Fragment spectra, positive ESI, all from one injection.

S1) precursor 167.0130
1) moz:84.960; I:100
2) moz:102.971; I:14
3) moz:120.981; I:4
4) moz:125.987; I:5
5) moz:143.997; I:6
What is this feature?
Likely inorganic or metal-containing ion. (p = 0.80). RT 9.5 min.

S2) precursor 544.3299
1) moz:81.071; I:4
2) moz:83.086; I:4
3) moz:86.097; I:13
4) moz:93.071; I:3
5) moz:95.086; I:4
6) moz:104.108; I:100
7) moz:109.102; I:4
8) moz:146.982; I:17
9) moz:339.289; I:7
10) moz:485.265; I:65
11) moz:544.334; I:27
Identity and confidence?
By mass alone: 104.108 C5H14NO+, 86.097 C5H12N+. RT 9.5 min.

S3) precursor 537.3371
1) moz:79.055; I:3; label:C6H7+
2) moz:81.071; I:4; label:C6H9+
3) moz:93.070; I:4; label:C7H9+
4) moz:99.081; I:3; label:C6H11O+
5) moz:107.086; I:4; label:C8H11+
6) moz:109.102; I:3; label:C8H13+
7) moz:119.086; I:3; label:C9H11+
8) moz:133.102; I:3; label:C10H13+
9) moz:135.081; I:3; label:C9H11O+
10) moz:209.115; I:4; label:C10H18NaO3+
11) moz:211.095; I:6; label:C9H16NaO4+
12) moz:225.110; I:4; label:C10H18NaO4+
13) moz:313.165; I:4
14) moz:335.220; I:6; label:C18H32NaO4+
15) moz:349.236; I:14; label:C19H34NaO4+
16) moz:365.231; I:4; label:C19H34NaO5+
17) moz:519.333; I:13; label:C28H48NaO7+ (H2O lost)
18) moz:537.343; I:100; label:precursor
Which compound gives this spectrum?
Tentative composition C28H50NaO8+. This scan alone may not settle the call. (p = 0.69). RT 9.5 min.

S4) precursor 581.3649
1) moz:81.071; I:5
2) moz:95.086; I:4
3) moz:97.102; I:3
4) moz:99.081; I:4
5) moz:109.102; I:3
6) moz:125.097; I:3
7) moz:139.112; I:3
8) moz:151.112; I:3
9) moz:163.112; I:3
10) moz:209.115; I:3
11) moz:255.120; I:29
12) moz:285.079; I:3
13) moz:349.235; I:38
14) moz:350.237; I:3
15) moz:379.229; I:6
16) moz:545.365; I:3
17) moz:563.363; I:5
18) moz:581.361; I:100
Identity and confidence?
By mass alone: 163.112 C11H15O+, 125.097 C8H13O+, 109.102 C8H13+, 99.081 C6H11O+, 97.102 C7H13+, 95.086 C7H11+, 81.071 C6H9+. RT 9.6 min.

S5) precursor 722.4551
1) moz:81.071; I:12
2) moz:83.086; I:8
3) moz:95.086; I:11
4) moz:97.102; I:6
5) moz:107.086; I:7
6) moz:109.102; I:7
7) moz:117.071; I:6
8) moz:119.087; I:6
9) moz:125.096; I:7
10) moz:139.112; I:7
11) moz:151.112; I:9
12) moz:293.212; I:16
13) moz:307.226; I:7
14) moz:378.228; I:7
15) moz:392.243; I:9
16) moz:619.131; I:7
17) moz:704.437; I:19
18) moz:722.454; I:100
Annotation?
By mass alone: 119.087 C9H11+, 117.071 C9H9+, 109.102 C8H13+, 107.086 C8H11+, 97.102 C7H13+, 95.086 C7H11+, 83.086 C6H11+, 81.071 C6H9+. RT 9.6 min.

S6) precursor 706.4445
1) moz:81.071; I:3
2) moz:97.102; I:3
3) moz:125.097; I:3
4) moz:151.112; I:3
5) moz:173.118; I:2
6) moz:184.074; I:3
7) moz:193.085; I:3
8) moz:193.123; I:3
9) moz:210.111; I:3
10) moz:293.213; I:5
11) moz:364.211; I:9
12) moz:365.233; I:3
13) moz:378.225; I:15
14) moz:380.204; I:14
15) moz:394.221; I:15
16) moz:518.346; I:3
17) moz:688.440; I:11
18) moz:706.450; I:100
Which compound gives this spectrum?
By mass alone: 151.112 C10H15O+, 125.097 C8H13O+, 97.102 C7H13+, 81.071 C6H9+. RT 9.6 min.

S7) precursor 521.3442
1) moz:81.071; I:4; label:C6H9+
2) moz:93.071; I:3; label:C7H9+
3) moz:95.086; I:4; label:C7H11+
4) moz:99.081; I:2; label:C6H11O+
5) moz:107.086; I:2; label:C8H11+
6) moz:119.086; I:2; label:C9H11+
7) moz:125.097; I:3; label:C8H13O+
8) moz:133.102; I:2; label:C10H13+
9) moz:147.117; I:2; label:C11H15+
10) moz:195.004; I:4
11) moz:247.171; I:2; label:C16H23O2+
12) moz:279.158; I:3; label:C14H24NaO4+
13) moz:297.168; I:22; label:C14H26NaO5+
14) moz:349.235; I:17; label:C19H34NaO4+
15) moz:475.346; I:2
16) moz:485.320; I:2
17) moz:503.338; I:6; label:C28H48NaO6+ (H2O lost)
18) moz:521.348; I:100; label:precursor
Which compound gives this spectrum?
Tentative composition C28H50NaO7+. (p = 0.69). RT 9.7 min.

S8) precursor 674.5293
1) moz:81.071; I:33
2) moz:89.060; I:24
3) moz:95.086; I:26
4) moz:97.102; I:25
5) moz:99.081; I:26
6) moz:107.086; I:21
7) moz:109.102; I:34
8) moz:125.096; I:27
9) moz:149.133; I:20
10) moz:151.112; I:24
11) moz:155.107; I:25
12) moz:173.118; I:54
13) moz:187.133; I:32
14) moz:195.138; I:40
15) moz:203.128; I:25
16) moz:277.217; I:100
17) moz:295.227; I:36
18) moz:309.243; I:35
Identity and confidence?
By mass alone: 149.133 C11H17+, 109.102 C8H13+, 107.086 C8H11+, 99.081 C6H11O+, 97.102 C7H13+, 95.086 C7H11+, 89.060 C4H9O2+, 81.071 C6H9+. RT 9.7 min.

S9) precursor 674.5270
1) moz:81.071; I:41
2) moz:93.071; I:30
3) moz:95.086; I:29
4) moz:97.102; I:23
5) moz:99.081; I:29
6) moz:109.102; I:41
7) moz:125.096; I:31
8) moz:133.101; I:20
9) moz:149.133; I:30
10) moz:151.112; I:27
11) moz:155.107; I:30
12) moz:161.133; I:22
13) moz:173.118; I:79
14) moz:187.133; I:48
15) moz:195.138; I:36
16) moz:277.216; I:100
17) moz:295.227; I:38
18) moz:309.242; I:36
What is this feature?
By mass alone: 161.133 C12H17+, 149.133 C11H17+, 133.101 C10H13+, 109.102 C8H13+, 99.081 C6H11O+, 97.102 C7H13+, 95.086 C7H11+, 93.071 C7H9+, 81.071 C6H9+. RT 9.7 min.

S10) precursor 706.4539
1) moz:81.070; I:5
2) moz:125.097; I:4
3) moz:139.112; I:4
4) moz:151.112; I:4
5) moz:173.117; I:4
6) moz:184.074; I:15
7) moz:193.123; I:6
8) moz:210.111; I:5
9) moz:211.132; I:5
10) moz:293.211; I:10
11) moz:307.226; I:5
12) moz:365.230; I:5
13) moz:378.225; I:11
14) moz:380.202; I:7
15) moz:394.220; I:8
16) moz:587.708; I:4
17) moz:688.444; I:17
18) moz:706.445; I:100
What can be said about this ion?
Neutral losses: H2O to 688.444. By mass alone: 139.112 C9H15O+, 125.097 C8H13O+, 81.070 C6H9+. Formula candidates: C34H69NNaO10S+ 0.08. RT 9.7 min.

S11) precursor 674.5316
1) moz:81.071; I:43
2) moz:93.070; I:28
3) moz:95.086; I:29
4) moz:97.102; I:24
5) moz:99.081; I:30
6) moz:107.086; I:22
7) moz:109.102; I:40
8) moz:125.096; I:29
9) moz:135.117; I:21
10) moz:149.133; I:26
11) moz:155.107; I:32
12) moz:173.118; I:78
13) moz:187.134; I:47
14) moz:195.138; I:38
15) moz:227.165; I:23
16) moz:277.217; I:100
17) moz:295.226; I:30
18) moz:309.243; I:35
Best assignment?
By mass alone: 149.133 C11H17+, 135.117 C10H15+, 109.102 C8H13+, 107.086 C8H11+, 99.081 C6H11O+, 97.102 C7H13+, 95.086 C7H11+, 93.070 C7H9+, 81.071 C6H9+. RT 9.7 min.

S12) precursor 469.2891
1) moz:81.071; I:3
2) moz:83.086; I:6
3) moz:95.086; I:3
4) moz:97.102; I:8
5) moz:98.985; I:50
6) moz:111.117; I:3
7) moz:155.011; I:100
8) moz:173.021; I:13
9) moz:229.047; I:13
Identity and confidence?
By mass alone: 97.102 C7H13+, 83.086 C6H11+. RT 9.7 min.

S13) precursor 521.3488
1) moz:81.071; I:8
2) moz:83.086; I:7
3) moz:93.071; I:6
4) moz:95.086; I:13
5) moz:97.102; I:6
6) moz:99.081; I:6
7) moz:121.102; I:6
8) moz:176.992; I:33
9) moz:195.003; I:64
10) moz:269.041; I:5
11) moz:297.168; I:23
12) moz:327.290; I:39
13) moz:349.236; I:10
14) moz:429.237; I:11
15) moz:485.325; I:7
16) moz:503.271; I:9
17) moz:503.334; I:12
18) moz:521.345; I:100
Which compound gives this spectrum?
By mass alone: 121.102 C9H13+, 99.081 C6H11O+, 97.102 C7H13+, 95.086 C7H11+, 93.071 C7H9+, 83.086 C6H11+, 81.071 C6H9+. RT 9.8 min.

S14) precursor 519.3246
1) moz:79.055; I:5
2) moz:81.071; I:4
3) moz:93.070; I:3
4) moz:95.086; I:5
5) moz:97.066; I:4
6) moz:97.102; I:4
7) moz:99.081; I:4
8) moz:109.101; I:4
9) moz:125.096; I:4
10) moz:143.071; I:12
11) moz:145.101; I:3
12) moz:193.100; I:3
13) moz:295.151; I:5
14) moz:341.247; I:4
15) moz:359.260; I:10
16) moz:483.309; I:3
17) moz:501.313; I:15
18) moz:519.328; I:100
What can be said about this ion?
By mass alone: 109.101 C8H13+, 99.081 C6H11O+, 97.102 C7H13+, 97.066 C6H9O+, 95.086 C7H11+, 93.070 C7H9+, 81.071 C6H9+, 79.055 C6H7+. RT 9.8 min.

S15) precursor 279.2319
1) moz:79.055; I:20; label:C6H7+
2) moz:81.071; I:88; label:C6H9+
3) moz:83.086; I:25; label:C6H11+
4) moz:93.070; I:38; label:C7H9+
5) moz:95.086; I:87; label:C7H11+
6) moz:99.081; I:17; label:C6H11O+
7) moz:107.086; I:33; label:C8H11+
8) moz:109.102; I:47; label:C8H13+
9) moz:121.102; I:39; label:C9H13+
10) moz:123.117; I:24; label:C9H15+
11) moz:135.117; I:34; label:C10H15+
12) moz:137.133; I:15; label:C10H17+
13) moz:149.024; I:100
14) moz:149.133; I:17; label:C11H17+
15) moz:153.128; I:39; label:C10H17O+
16) moz:243.211; I:15; label:C18H27+ (2 H2O lost)
17) moz:261.222; I:27; label:C18H29O+ (H2O lost)
18) moz:279.232; I:75; label:precursor
Best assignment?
The ion is C18H31O2+. Likely class: Fatty Acyls. Possibly formed in the source. (p = 1.00). RT 9.9 min.

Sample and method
Species: Mus musculus
Instrument: Q Exactive
Sample metadata: extract: methanol-water (4:1); health: healthy; material: feces; method: C18 reverse phase, positive ESI, Q Exactive
Study: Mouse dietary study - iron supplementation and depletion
